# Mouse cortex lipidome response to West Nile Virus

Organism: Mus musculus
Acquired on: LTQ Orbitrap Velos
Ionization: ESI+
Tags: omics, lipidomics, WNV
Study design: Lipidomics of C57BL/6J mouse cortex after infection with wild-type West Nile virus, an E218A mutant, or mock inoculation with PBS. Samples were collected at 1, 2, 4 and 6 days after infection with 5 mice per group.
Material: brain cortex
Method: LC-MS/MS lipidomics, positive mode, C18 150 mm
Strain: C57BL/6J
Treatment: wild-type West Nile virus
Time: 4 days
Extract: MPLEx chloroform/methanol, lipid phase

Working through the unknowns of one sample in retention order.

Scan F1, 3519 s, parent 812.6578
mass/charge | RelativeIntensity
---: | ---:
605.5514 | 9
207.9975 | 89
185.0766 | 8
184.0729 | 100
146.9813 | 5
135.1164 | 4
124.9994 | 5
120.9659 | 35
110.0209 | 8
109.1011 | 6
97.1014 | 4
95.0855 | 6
Small ions: 109.1011 C8H13+, 95.0855 C7H11+. Formula: undetermined. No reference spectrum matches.

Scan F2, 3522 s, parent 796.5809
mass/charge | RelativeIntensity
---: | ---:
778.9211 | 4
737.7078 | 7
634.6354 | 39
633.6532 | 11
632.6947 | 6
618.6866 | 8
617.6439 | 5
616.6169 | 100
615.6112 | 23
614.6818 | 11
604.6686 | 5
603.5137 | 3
The ion is C45H83NO8P+. Likely class: Glycerophospholipids. This scan alone may not settle the call.

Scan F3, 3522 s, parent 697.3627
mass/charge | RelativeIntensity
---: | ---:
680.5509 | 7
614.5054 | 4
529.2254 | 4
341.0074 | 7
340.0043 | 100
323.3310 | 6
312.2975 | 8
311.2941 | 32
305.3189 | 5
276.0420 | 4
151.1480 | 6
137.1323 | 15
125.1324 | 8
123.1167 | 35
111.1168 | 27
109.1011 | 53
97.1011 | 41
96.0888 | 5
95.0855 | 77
Small ions: 151.1480 C11H19+, 137.1323 C10H17+, 125.1324 C9H17+, 123.1167 C9H15+, 111.1168 C8H15+, 109.1011 C8H13+, 97.1011 C7H13+, 95.0855 C7H11+. Formula: undetermined. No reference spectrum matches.

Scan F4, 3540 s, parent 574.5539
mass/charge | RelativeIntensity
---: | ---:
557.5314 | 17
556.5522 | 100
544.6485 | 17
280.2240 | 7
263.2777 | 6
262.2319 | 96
Tentative composition C38H72NO2+. This scan alone may not settle the call. Much of the strong signal is not assigned to this ion.

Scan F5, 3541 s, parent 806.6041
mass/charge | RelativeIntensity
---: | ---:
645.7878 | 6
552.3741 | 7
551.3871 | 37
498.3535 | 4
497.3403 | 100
Tentative composition C47H85NO7P+.
Fragment ions: 497.3403 C28H50O5P+ | 498.3535 C24H53NO7P+ | 551.3871 C32H56O5P+

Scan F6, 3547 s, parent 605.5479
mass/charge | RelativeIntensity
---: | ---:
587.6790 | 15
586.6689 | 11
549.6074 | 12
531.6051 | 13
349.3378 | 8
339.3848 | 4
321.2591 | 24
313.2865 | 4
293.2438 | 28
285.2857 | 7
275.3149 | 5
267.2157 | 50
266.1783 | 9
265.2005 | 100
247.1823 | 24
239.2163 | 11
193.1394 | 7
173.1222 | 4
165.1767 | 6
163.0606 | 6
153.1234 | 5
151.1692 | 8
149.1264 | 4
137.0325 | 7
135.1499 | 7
The ion is C39H73O4+. This scan alone may not settle the call.

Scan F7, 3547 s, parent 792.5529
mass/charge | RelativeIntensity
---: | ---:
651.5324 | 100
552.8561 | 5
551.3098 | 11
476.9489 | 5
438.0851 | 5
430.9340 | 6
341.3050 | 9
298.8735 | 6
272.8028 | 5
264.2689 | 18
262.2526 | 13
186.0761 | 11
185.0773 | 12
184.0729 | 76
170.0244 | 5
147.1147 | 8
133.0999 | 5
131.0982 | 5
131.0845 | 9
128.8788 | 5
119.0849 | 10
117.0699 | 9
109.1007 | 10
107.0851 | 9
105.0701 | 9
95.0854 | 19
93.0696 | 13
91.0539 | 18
The ion is C45H79NO8P+.
Fragment ions: 91.0539 C7H7+ | 93.0696 C7H9+ | 95.0854 C7H11+ | 105.0701 C8H9+ | 107.0851 C8H11+ | 109.1007 C8H13+ | 117.0699 C9H9+ | 119.0849 C9H11+ | 131.0845 C10H11+ | 184.0729 C5H15NO4P+ | 262.2526 C18H32N+ | 264.2689 C18H34N+ | 341.3050 C21H41O3+ | 551.3098 C30H48O7P+

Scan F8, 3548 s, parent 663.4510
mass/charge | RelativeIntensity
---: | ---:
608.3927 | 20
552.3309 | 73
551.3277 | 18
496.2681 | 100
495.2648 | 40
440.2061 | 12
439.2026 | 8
Likely Tris(2,4-di-tert-butylphenyl)phosphate, CC(C)(C)c1ccc(OP(=O)(Oc2ccc(C(C)(C)C)cc2C(C)(C)C)Oc2ccc(C(C)(C)C)cc2C(C)(C)C)c(C(C)(C)C)c1 (C42H63O4P, [M+H]+). Much of the strong signal is not assigned to this ion.

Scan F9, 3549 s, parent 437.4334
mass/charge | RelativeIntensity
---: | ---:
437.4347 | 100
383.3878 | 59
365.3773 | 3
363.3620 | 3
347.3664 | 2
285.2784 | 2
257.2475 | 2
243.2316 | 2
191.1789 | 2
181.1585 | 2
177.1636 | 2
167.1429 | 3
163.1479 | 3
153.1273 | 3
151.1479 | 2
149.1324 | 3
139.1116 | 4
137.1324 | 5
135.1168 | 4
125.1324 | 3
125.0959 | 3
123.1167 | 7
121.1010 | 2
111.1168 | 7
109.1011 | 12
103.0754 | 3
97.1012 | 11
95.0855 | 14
Tentative composition C29H57O2+. This ion alone may not settle the call.
Fragment ions: 95.0855 C7H11+ | 97.1012 C7H13+ | 103.0754 C5H11O2+ | 109.1011 C8H13+ | 111.1168 C8H15+ | 121.1010 C9H13+ | 123.1167 C9H15+ | 125.0959 C8H13O+ | 125.1324 C9H17+ | 135.1168 C10H15+ | 137.1324 C10H17+ | 139.1116 C9H15O+ | 149.1324 C11H17+ | 153.1273 C10H17O+ | 163.1479 C12H19+ | 167.1429 C11H19O+ | 363.3620 C25H47O+ | 365.3773 C25H49O+ | 383.3878 C25H51O2+ | 437.4347 precursor

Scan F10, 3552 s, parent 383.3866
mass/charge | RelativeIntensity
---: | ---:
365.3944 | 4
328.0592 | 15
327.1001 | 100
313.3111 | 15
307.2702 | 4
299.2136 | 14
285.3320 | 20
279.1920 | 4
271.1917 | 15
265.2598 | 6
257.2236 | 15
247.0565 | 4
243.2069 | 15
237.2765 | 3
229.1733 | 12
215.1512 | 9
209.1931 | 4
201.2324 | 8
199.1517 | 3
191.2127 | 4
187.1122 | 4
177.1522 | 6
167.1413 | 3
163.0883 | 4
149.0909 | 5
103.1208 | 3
Tentative composition C25H51O2+. Much of the strong signal is not assigned to this ion.

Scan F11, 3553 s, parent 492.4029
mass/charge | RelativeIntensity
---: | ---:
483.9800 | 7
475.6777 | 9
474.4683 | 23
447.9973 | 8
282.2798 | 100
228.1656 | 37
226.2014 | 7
Tentative composition C30H54NO4+.
Fragment ions: 282.2798 C18H36NO+
Possible structures for C30H53NO4 [M+H]+ (probability): CCCCCCCCCCCCCCC(O)C(O)C(CO)NC(=O)CCCCCc1ccccc1 (in silico): 0.13 | something else: 0.87

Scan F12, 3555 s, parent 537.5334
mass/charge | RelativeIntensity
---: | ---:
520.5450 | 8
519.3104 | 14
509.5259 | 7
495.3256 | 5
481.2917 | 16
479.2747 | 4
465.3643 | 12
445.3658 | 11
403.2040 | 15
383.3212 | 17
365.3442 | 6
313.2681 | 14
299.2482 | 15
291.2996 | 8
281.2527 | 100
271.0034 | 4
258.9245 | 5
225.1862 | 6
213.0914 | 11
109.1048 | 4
The ion is C34H69N2O2+. This scan alone may not settle the call.

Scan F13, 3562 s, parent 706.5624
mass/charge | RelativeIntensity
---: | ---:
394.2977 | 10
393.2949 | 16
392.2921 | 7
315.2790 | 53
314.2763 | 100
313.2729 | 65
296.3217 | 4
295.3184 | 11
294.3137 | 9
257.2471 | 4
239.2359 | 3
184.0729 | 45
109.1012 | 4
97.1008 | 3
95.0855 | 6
Tentative composition C39H79NO7P+. What was isolated is the M+2 isotope of that ion.

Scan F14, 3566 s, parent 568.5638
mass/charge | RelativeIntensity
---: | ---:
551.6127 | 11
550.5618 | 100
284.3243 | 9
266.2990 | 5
The ion is C36H74NO3+. Much of the strong signal is not assigned to this ion.

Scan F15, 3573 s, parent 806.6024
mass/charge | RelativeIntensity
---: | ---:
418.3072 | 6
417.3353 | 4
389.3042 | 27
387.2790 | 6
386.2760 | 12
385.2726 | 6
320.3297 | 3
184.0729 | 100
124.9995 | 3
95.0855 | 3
Tentative composition C47H85NO7P+.
Fragment ions: 184.0729 C5H15NO4P+ | 389.3042 C25H41O3+ | 417.3353 C27H45O3+ | 418.3072 C22H45NO4P+
